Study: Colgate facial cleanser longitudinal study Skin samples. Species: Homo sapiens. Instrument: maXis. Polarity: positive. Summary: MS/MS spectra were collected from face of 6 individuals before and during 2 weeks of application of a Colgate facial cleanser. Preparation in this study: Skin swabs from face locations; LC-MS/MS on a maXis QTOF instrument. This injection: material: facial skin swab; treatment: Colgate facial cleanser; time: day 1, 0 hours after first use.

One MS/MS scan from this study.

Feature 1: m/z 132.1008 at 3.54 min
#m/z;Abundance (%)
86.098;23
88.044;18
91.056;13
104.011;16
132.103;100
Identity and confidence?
Best ion formula, uncertain: C6H14NO2+. A better scan would help confirm this.
